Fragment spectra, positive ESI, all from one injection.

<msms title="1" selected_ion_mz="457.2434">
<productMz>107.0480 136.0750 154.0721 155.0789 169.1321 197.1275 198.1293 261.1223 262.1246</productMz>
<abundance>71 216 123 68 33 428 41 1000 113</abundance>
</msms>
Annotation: Tentatively Mabetailiamide, CC(C)C1NC(=O)C2CCCN2C(=O)C(Cc2ccc(O)cc2)NC(=O)C2CCCN2C1=O or a related isomer (C24H32N4O5, [M+H]+). Likely class: Carboxylic acids and derivatives. Eluted at 1.5 min.
Peak assignments: 261.1223 C14H17N2O3+ | 197.1275 C10H17N2O2+ | 155.0789 C7H11N2O2+ | 154.0721 C7H10N2O2+• | 136.0750 C8H10NO+ | 107.0480 C7H7O+
Ranked candidates for C24H32N4O5 [M+H]+: Mabetailiamide, CC(C)C1NC(=O)C2CCCN2C(=O)C(Cc2ccc(O)cc2)NC(=O)C2CCCN2C1=O: 59% | something else: 41%

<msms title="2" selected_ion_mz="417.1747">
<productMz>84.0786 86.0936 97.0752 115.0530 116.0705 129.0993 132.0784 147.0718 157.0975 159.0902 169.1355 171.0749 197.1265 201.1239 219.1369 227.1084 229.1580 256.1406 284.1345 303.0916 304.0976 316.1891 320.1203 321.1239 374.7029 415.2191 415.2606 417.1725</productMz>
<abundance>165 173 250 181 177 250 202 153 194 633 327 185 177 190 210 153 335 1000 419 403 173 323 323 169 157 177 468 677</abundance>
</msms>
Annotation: [M+H]+ of C20H24N4O6; probably O=C(O)CC(NC(=O)C(Cc1c[nH]c2ccccc12)NC(=O)C1CCCN1)C(=O)O or a near isomer. A better scan would help confirm this. Eluted at 1.4 min.
Peak assignments: 417.1725 C20H25N4O6+ precursor | 320.1203 C15H18N3O5+ (C5H7NO lost) | 284.1345 C13H20N2O5+• | 256.1406 C15H18N3O+ | 229.1580 C16H21O+ | 219.1369 C14H19O2+ | 201.1239 C12H15N3+• | 197.1265 C10H17N2O2+ | 171.0749 C7H11N2O3+ | 159.0902 C10H11N2+ | 132.0784 C9H10N+ | 116.0705 C5H10NO2+ | 115.0530 C9H7+ | 97.0752 C5H9N2+
Ranked candidates for C20H24N4O6 [M+H]+: O=C(O)CC(NC(=O)C(Cc1c[nH]c2ccccc12)NC(=O)C1CCCN1)C(=O)O: 73% | something else: 27%

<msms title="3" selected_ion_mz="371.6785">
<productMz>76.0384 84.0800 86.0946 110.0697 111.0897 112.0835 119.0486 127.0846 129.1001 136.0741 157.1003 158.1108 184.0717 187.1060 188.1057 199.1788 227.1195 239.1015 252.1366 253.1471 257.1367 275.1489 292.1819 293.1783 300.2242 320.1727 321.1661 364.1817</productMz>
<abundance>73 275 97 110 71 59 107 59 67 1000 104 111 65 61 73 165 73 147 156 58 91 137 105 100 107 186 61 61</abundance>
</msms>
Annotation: By mass alone: 157.1003 C12H13+, 86.0946 C5H12N+, 84.0800 C5H10N+, 76.0384 C2H6NO2+. Often a marker: 84.0800 (lysine or pipecolate immonium); isomers are possible. Eluted at 1.7 min.

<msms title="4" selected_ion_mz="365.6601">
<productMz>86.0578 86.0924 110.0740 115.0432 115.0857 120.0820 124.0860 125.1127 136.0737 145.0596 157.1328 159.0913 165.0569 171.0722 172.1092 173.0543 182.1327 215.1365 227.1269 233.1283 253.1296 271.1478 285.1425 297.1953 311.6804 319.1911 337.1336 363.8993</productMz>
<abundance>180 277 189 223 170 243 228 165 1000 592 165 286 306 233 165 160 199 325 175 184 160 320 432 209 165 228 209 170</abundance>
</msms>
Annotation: By mass alone: 157.1328 C8H17N2O+, 115.0857 C5H11N2O+. Eluted at 1.7 min.

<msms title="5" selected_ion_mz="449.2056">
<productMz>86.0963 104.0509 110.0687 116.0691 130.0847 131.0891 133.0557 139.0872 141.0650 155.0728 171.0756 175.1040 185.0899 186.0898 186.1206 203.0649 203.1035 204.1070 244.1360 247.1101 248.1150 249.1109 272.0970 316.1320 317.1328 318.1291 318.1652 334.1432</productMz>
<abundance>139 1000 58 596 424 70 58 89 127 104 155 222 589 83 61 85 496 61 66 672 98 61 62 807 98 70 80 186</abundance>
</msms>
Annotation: [M+H]+ of C18H32N4O7S; probably CSCCC(NC(=O)C(NC(=O)C(N)C(C)O)C(C)O)C(=O)N1CCCC1C(=O)O or a near isomer. Eluted at 1.4 min.
Peak assignments: 249.1109 C14H17O4+ | 247.1101 C10H19N2O3S+ | 244.1360 C12H22NO2S+ | 203.0649 C7H11N2O5+ | 186.1206 C8H16N3O2+ | 186.0898 C12H12NO+ | 185.0899 C8H13N2O3+ | 171.0756 C7H11N2O3+ | 155.0728 C11H9N+• | 141.0650 C6H9N2O2+ | 130.0847 C6H12NO2+ | 116.0691 C5H10NO2+ | 104.0509 C4H10NS+ | 86.0963 C5H12N+
Ranked candidates for C18H32N4O7S [M+H]+: CSCCC(NC(=O)C(NC(=O)C(N)C(C)O)C(C)O)C(=O)N1CCCC1C(=O)O: 76% | something else: 24%

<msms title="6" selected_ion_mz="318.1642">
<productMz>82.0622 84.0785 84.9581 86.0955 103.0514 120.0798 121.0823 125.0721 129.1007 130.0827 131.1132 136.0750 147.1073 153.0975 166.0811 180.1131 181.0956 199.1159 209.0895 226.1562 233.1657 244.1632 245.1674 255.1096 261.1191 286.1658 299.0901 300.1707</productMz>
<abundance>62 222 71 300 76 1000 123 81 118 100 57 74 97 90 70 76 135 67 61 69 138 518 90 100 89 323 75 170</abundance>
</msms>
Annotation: Ion formula probably C13H24N3O6+. A better scan would help confirm this. Eluted at 1.6 min.
Peak assignments: 255.1096 C12H17NO5+• | 244.1632 C11H22N3O3+ (C2H2O3 lost) | 209.0895 C10H13N2O3+ | 181.0956 C9H13N2O2+ | 166.0811 C4H12N3O4+ | 136.0750 C8H10NO+ | 129.1007 C6H13N2O+ | 86.0955 C5H12N+

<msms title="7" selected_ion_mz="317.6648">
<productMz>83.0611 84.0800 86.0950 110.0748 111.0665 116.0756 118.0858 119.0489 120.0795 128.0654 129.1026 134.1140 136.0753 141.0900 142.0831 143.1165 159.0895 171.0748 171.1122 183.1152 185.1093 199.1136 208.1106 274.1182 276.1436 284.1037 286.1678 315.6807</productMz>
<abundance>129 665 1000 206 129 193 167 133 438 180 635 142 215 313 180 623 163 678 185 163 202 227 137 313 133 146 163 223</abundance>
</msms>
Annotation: By mass alone: 86.0950 C5H12N+, 84.0800 C5H10N+. Often a marker: 86.0950 (leucine or isoleucine immonium), 84.0800 (lysine or pipecolate immonium); isomers are possible. Eluted at 1.7 min.

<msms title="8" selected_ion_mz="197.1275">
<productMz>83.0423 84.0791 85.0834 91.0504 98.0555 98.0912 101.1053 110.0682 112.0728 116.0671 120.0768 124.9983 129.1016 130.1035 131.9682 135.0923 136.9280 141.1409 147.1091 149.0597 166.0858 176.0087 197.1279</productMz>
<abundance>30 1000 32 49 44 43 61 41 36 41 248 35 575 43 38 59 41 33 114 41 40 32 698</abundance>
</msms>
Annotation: Ion formula probably C10H17N2O2+. May be an in-source fragment. Eluted at 1.4 min.
Peak assignments: 197.1279 C10H17N2O2+ precursor | 129.1016 C6H13N2O+ (C4H4O lost) | 101.1053 C5H13N2+ (C5H4O2 lost) | 91.0504 C2H7N2O2+ | 84.0791 C5H10N+

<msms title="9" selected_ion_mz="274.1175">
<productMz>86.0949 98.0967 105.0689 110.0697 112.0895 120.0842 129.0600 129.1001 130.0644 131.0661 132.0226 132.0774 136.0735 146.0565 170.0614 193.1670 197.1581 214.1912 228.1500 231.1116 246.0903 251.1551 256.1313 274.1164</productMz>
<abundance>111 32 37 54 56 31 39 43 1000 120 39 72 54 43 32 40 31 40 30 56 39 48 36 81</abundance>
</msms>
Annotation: C14H16N3O3+; most likely C14H15N3O3 as [M+H]+. No structure assigned. A better scan would help confirm this. Eluted at 1.6 min.
Peak assignments: 274.1164 C14H16N3O3+ precursor | 231.1116 C13H15N2O2+ (HNCO lost) | 136.0735 C8H10NO+ | 130.0644 C9H8N+ | 110.0697 C5H8N3+

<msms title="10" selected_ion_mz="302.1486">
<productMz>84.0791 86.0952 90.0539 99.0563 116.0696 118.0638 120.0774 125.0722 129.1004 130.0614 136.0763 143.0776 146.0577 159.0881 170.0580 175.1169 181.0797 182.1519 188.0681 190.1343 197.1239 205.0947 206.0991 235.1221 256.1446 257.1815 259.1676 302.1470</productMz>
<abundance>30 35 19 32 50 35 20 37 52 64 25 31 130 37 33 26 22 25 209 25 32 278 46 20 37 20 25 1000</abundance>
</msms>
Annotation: Ion formula probably C16H20N3O3+. Likely class: Carboxylic acids and derivatives. Eluted at 1.6 min.
Peak assignments: 302.1470 C16H20N3O3+ precursor | 205.0947 C11H13N2O2+ (C5H7NO lost) | 188.0681 C11H10NO2+ | 170.0580 C11H8NO+ | 146.0577 C9H8NO+ | 129.1004 C6H13N2O+ | 118.0638 C8H8N+ | 116.0696 C5H10NO2+ | 90.0539 C3H8NO2+ | 86.0952 C5H12N+ | 84.0791 C5H10N+
Ranked candidates for C16H19N3O3 [M+H]+: prolyltryptophan, O=C(O)C(Cc1c[nH]c2ccccc12)NC(=O)C1CCCN1: 39% | something else: 61%

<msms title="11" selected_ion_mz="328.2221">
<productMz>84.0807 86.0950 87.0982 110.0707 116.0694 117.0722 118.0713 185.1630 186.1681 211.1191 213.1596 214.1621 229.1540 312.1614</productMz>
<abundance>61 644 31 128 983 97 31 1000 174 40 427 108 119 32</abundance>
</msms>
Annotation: Tentatively Leu-Val-Pro, CC(C)CC(N)C(=O)NC(C(=O)N1CCCC1C(=O)O)C(C)C or a related isomer (C16H29N3O4, [M+H]+). Eluted at 1.7 min.
Peak assignments: 229.1540 C11H21N2O3+ (C5H9NO lost) | 185.1630 C10H21N2O+ | 116.0694 C5H10NO2+ | 110.0707 C5H8N3+ | 86.0950 C5H12N+ | 84.0807 C5H10N+
Ranked candidates for C16H29N3O4 [M+H]+: Ile-Val-Pro, CCC(C)C(N)C(=O)NC(C(=O)N1CCCC1C(=O)O)C(C)C: 10% | Val-Ile-Pro, CCC(C)C(NC(=O)C(N)C(C)C)C(=O)N1CCCC1C(=O)O: 8% | Leu-Val-Pro, CC(C)CC(N)C(=O)NC(C(=O)N1CCCC1C(=O)O)C(C)C: 6% | Val-Leu-Pro, CC(C)CC(NC(=O)C(N)C(C)C)C(=O)N1CCCC1C(=O)O: 4% | something else: 72%

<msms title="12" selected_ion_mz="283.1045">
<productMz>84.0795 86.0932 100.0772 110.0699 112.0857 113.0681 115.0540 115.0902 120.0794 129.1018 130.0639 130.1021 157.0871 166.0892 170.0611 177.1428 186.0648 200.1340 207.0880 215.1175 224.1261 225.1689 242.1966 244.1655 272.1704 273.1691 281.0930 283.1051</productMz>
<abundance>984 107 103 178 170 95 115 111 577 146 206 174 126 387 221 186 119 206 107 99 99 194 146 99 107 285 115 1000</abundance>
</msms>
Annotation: The ion is C14H16N2NaO3+. Another ion of the same compound would help confirm this. Eluted at 1.5 min.

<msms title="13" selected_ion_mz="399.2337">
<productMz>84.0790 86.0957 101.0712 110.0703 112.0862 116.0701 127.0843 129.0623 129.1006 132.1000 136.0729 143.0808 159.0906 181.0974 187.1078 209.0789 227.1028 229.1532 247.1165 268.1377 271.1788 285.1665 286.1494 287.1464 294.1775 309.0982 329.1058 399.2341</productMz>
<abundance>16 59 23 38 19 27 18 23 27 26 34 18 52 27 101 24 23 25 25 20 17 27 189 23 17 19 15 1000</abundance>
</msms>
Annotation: C17H31N6O5+; most likely C17H30N6O5 as [M+H]+. No structure assigned. A better scan would help confirm this. Eluted at 1.7 min.
Peak assignments: 399.2341 C17H31N6O5+ precursor | 294.1775 C15H24N3O3+ | 287.1464 C15H19N4O2+ | 286.1494 C11H20N5O4+ | 268.1377 C11H18N5O3+ | 247.1165 C14H17NO3+• | 229.1532 C11H21N2O3+ | 187.1078 C11H13N3+• | 159.0906 C10H11N2+ | 143.0808 C6H11N2O2+ | 132.1000 C6H14NO2+ | 129.1006 C6H13N2O+ | 116.0701 C5H10NO2+ | 112.0862 C5H10N3+ | 110.0703 C5H8N3+ | 101.0712 C4H9N2O+ | 86.0957 C5H12N+ | 84.0790 C5H10N+

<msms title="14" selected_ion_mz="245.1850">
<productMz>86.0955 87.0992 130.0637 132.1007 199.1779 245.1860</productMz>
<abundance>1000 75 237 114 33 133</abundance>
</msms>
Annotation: [M+H]+ of C12H24N2O3; probably H-Ile-Leu-OH, CCC(C)C(N)C(=O)NC(CC(C)C)C(=O)O or a near isomer. Eluted at 1.7 min.
Peak assignments: 245.1860 C12H25N2O3+ precursor | 132.1007 C6H14NO2+ | 130.0637 C9H8N+ | 86.0955 C5H12N+
Ranked candidates for C12H24N2O3 [M+H]+: Leucylleucine, CC(C)CC(N)C(=O)NC(CC(C)C)C(=O)O: 30% | H-Leu-Ile-OH, CCC(C)C(NC(=O)C(N)CC(C)C)C(=O)O: 8% | H-Ile-Leu-OH, CCC(C)C(N)C(=O)NC(CC(C)C)C(=O)O: 6% | Isoleucylisoleucine, CCC(C)C(N)C(=O)NC(C(=O)O)C(C)CC: 4% | something else: 52%

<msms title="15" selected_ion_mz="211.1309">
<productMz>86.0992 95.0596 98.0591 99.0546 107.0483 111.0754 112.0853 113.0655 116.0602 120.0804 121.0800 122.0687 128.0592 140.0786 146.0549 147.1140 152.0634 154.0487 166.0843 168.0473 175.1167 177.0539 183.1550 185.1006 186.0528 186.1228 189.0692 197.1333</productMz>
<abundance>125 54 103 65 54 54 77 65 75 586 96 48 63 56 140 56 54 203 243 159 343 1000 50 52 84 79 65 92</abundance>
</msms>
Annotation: Unassigned. Eluted at 1.5 min.

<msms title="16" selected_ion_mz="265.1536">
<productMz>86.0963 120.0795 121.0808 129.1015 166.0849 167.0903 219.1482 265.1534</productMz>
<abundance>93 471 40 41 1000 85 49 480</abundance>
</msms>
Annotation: Tentatively 2-(5-aminopentanoylamino)-3-phenylpropanoic acid, NCCCCC(=O)NC(Cc1ccccc1)C(=O)O or a related isomer (C14H20N2O3, [M+H]+). Likely class: Carboxylic acids and derivatives. Eluted at 1.6 min.
Peak assignments: 265.1534 C14H21N2O3+ precursor | 219.1482 C13H19N2O+ (CH2O2 lost) | 166.0849 C9H12NO2+ (C5H9NO lost) | 129.1015 C6H13N2O+ | 86.0963 C5H12N+
Ranked candidates for C14H20N2O3 [M+H]+: 2-(5-aminopentanoylamino)-3-phenylpropanoic acid, NCCCCC(=O)NC(Cc1ccccc1)C(=O)O: 24% | 2-(4-aminopentanoylamino)-3-phenylpropanoic acid, CC(N)CCC(=O)NC(Cc1ccccc1)C(=O)O: 11% | 2-[(4-amino-2-methylbutanoyl)amino]-3-phenylpropanoic acid, CC(CCN)C(=O)NC(Cc1ccccc1)C(=O)O: 4% | something else: 61%

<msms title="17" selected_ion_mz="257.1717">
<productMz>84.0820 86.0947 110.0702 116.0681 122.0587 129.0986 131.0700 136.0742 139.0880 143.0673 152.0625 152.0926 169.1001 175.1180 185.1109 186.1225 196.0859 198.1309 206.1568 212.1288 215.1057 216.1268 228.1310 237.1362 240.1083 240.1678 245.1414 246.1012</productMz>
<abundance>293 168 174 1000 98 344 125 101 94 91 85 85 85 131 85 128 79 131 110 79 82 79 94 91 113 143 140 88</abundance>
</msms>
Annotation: By mass alone: 86.0947 C5H12N+. Often a marker: 86.0947 (leucine or isoleucine immonium); isomers are possible. Eluted at 1.7 min.

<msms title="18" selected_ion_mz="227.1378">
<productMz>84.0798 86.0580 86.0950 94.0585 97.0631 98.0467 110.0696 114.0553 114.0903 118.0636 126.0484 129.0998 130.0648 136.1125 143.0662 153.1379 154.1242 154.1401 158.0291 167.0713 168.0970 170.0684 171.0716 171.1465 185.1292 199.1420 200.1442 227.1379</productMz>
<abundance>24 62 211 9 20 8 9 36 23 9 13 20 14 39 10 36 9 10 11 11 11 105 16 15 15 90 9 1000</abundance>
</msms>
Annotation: Tentatively cyclo(L-Leu-L-4-Hyp), CC(C)CC1NC(=O)C2CC(O)CN2C1=O or a related isomer (C11H18N2O3, [M+H]+). Likely class: Carboxylic acids and derivatives. Eluted at 1.6 min.
Peak assignments: 227.1379 C11H19N2O3+ precursor | 199.1420 C10H19N2O2+ (CO lost) | 171.1465 C9H19N2O+ (C2O2 lost) | 170.0684 C7H10N2O3+• | 153.1379 C9H17N2+ (C2H2O3 lost) | 130.0648 C9H8N+ (C2H11NO3 lost) | 118.0636 C8H8N+ | 114.0903 C6H12NO+ | 97.0631 C6H9O+ | 86.0950 C5H12N+ | 84.0798 C5H10N+
Ranked candidates for C11H18N2O3 [M+H]+: CCC(C)C1NC(=O)C2CC(O)CN2C1=O: 8% | cyclo(L-Leu-L-4-Hyp), CC(C)CC1NC(=O)C2CC(O)CN2C1=O: 6% | something else: 86%

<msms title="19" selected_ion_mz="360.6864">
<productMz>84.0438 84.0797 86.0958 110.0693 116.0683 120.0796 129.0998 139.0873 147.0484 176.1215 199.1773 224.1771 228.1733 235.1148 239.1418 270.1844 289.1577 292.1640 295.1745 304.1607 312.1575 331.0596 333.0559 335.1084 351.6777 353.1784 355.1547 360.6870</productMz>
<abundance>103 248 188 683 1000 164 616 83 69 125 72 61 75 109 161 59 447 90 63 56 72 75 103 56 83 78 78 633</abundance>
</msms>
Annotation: By mass alone: 86.0958 C5H12N+, 84.0797 C5H10N+, 84.0438 C4H6NO+. Often a marker: 86.0958 (leucine or isoleucine immonium), 84.0797 (lysine or pipecolate immonium); isomers are possible. Eluted at 1.4 min.

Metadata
Source given for the study: Homo sapiens
Acquired on: maXis
Medium: brain heart infusion broth
Strain: Veillonella sp. AS16
Extract: SPE, 100% methanol elution
Method: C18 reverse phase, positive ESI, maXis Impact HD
Material: culture supernatant
Setting: anaerobic
Dataset: HMP cultures full set
